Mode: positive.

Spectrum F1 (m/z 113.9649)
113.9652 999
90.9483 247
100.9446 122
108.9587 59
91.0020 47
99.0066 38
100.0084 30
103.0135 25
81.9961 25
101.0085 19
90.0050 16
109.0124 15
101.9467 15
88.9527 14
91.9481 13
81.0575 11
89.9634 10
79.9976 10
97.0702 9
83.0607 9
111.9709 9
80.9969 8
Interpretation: Likely inorganic or metal-containing ion. RT = 10.1 min

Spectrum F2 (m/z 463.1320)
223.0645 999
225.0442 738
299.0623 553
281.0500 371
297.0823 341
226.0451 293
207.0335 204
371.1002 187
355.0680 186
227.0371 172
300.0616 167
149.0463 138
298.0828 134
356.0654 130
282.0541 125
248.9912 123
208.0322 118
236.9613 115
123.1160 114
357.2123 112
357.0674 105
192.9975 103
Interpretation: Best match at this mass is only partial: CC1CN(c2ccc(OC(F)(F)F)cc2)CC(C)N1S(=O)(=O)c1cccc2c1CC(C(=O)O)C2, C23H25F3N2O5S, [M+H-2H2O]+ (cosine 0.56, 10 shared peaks). RT = 10.1 min

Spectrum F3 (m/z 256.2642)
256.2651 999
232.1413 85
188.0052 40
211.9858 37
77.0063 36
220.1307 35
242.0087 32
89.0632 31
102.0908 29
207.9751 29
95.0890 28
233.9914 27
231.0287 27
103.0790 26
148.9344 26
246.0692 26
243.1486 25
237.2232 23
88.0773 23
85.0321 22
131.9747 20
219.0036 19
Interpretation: Tentative composition C16H34NO+. A better scan would help confirm this. RT = 10.1 min

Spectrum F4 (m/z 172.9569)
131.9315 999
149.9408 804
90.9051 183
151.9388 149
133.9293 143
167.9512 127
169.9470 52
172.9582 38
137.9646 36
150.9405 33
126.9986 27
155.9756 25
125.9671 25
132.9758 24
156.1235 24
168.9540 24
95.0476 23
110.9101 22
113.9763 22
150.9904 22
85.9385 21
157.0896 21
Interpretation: Likely inorganic or metal-containing ion. RT = 10.1 min

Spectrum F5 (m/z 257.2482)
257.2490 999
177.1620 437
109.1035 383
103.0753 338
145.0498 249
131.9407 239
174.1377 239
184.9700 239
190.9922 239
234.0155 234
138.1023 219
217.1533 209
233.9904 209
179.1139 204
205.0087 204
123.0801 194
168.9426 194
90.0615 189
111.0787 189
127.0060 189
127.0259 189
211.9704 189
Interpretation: Tentative composition C16H33O2+. A better scan would help confirm this. Some main peaks are unassigned, so the spectrum may be mixed. RT = 10.1 min

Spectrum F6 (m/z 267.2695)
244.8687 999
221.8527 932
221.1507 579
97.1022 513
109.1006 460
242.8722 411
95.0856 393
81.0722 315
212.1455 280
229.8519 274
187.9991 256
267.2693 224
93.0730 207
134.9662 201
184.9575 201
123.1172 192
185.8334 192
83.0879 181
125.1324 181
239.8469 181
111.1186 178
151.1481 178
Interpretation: The ion is C18H35O+. A better scan would help confirm this. Some main peaks are unassigned, so the spectrum may be mixed. RT = 10.2 min

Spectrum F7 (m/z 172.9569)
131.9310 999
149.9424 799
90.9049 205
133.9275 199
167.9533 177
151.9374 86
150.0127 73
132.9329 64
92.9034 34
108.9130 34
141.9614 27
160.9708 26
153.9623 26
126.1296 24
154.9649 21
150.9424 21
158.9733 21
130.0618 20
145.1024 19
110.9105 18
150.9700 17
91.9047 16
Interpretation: Likely inorganic or metal-containing ion. RT = 10.2 min

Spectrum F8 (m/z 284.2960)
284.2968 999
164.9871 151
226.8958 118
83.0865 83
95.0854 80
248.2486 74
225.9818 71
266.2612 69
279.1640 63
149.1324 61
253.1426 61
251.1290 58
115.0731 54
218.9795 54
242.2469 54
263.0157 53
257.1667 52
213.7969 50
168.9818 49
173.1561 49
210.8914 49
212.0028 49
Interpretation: Tentative composition C18H38NO+. A better scan would help confirm this. RT = 10.2 min

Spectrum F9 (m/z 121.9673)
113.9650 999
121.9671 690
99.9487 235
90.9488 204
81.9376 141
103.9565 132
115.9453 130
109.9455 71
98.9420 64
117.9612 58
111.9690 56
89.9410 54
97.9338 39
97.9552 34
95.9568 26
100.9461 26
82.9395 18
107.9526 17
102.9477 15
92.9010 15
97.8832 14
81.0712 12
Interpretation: Likely inorganic or metal-containing ion. RT = 10.2 min

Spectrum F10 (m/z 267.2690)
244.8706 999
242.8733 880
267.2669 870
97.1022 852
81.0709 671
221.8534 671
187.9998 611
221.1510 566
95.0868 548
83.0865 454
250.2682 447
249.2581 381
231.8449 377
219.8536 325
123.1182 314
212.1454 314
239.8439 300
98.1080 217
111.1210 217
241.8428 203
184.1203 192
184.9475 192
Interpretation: No annotation. RT = 10.2 min

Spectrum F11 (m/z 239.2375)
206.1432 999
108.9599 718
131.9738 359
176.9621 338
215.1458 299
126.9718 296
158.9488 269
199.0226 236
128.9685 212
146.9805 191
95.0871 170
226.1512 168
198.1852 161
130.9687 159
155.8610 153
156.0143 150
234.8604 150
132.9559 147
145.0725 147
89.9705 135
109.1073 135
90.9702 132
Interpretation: No confident match or formula. RT = 10.2 min

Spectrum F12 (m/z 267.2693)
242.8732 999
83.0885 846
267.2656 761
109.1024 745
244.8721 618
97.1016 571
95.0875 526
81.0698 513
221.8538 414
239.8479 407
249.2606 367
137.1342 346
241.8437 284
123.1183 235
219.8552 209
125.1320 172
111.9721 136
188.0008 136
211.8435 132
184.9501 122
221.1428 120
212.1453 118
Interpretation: Losses from the precursor: H2O to 249.2606. RT = 10.2 min

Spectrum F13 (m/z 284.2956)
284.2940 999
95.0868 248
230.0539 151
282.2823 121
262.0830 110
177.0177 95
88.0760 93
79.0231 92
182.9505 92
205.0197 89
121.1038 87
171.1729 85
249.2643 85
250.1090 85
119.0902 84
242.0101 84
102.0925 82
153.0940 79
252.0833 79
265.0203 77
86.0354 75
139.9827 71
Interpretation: Unknown. RT = 10.2 min

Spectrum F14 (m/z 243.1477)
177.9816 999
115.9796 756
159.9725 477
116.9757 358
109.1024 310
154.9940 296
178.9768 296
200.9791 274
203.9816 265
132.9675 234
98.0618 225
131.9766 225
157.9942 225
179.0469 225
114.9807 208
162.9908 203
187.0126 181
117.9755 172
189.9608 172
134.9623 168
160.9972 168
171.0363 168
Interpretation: Unknown. RT = 10.2 min

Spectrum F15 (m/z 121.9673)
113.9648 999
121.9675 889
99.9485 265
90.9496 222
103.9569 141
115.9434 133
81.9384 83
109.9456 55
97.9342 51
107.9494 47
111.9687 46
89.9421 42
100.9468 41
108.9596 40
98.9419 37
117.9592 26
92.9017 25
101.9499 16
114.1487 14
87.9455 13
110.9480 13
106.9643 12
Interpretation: Likely inorganic or metal-containing ion. RT = 10.2 min

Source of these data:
Acquired on: maXis 4G
Sample metadata: run type: blank
Dataset: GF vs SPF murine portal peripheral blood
